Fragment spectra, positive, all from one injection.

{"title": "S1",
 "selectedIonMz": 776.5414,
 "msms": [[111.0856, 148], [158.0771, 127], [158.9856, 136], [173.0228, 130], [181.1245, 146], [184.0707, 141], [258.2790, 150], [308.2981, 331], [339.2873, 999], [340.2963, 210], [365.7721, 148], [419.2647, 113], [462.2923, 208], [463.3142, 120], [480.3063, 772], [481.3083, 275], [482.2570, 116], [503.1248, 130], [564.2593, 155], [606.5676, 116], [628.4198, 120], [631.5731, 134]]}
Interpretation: Peaks explained: 480.3063 C23H47NO7P+, 339.2873 C21H39O3+. Ion formula probably C41H79NO10P+. Class: Glycerophospholipids. Eluted at 7.0 min.

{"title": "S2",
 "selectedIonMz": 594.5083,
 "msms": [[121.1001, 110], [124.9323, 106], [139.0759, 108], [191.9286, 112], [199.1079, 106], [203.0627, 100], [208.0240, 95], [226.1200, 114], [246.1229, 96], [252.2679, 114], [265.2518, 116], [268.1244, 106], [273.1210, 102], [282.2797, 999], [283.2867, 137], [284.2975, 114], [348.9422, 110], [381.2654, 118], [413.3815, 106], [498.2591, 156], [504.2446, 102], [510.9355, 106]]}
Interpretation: Assigned ions: 381.2654 C22H37O5+, 282.2797 C18H36NO+, 265.2518 C18H33O+, 252.2679 C17H34N+, 139.0759 C8H11O2+, 121.1001 C9H13+. Tentatively the lipid Cer 36:3;O4 (C36H67NO5, [M+H]+). Eluted at 6.6 min.

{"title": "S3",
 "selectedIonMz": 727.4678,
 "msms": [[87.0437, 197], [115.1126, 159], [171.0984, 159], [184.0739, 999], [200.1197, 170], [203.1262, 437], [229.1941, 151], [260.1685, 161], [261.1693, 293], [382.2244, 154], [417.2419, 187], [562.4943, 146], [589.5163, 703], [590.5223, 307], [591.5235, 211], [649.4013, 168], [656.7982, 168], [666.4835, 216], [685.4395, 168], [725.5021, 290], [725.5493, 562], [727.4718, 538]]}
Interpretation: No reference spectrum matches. No confident formula. By mass alone: 115.1126 C7H15O+, 87.0437 C4H7O2+. Eluted at 10.1 min.

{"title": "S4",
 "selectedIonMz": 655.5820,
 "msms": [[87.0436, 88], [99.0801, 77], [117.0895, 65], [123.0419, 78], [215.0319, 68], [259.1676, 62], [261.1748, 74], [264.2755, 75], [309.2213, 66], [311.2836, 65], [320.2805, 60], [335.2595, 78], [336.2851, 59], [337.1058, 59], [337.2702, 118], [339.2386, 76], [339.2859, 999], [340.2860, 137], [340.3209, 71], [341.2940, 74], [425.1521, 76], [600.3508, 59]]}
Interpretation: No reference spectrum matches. No confident formula. By mass alone: 87.0436 C4H7O2+. Eluted at 8.9 min.

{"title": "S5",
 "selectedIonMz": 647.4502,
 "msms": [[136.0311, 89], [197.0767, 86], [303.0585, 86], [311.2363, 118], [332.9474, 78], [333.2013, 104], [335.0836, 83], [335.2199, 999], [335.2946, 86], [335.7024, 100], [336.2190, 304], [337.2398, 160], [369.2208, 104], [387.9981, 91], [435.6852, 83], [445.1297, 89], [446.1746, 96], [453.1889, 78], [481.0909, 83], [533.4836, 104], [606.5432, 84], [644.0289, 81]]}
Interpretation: Assigned ions: 337.2398 C20H33O4+, 333.2013 C18H30NaO4+. Ion formula probably C36H64NaO8+. Eluted at 6.1 min.

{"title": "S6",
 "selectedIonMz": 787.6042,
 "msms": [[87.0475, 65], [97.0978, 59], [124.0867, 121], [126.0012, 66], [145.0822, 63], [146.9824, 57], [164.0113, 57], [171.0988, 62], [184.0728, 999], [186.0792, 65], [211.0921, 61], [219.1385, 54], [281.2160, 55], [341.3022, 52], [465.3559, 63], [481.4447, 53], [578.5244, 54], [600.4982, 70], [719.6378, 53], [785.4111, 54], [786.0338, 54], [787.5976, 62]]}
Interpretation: Ion formula C44H85NO8P+; adduct and structure open. The selected precursor is its M+1 isotope peak. Eluted at 12.8 min.

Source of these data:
Species named by the depositors: Homo sapiens
Mass spectrometer: maXis
Preparation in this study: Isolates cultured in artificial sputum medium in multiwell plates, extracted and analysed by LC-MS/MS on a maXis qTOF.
Medium: artificial sputum medium
Material: culture
Study: CF Strains ASM Media
MassIVE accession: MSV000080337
